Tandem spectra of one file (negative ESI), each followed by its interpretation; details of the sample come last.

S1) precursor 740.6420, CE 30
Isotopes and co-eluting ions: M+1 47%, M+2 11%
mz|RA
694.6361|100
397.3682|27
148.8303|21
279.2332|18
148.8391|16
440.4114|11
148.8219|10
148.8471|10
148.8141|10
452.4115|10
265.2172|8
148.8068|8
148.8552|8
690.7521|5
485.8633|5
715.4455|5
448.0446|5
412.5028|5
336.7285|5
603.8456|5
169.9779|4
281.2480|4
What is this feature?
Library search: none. Candidate ion formulas, none certain: C44H86NO7- (42% of fragment height). Under C44H86NO7-: fragment formulas: 694.6361 C43H84NO5-, 452.4115 C28H54NO3-, 440.4114 C27H54NO3-, 397.3682 C25H49O3-, 281.2480 C18H33O2-, 279.2332 C18H31O2-, 265.2172 C17H29O2-. Losses from the precursor: CH2O2 to 694.6361. Eluted at 13.2 min.

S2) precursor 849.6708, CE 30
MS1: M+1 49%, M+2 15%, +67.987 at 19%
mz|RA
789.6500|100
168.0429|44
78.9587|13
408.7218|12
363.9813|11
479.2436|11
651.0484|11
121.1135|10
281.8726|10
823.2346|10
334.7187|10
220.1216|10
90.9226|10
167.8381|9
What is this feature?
Likely the lipid SM 40:0;O3 (C45H93N2O7P, [M+HCOO]-). This scan alone may not settle the call. Eluted at 13.6 min.
Peak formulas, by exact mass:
  789.6500 = C44H90N2O7P- loss of C2H4O2
  168.0429 = C4H11NO4P-
  78.9587 = O3P-

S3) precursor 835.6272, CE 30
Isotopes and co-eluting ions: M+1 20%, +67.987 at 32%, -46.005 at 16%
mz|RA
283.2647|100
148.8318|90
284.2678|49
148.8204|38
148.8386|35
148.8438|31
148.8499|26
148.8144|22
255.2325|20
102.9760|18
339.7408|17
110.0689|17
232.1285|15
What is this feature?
Ion formula C45H89NO10P-; adduct and structure open. The selected precursor is its M+1 isotope peak. Eluted at 13.8 min.

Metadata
Organism or sample type: Helicoverpa armigera
MS platform: Thermo Fusion Tribrid Orbitrap
Preparation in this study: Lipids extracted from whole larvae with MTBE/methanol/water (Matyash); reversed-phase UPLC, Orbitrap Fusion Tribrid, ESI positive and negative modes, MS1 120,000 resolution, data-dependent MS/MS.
Sample: method: negative mode; medium: artificial diet; material: whole larvae; treatment: artificial diet with rCanPI-7 protease inhibitor; time: mid response (12-24 h)
Project: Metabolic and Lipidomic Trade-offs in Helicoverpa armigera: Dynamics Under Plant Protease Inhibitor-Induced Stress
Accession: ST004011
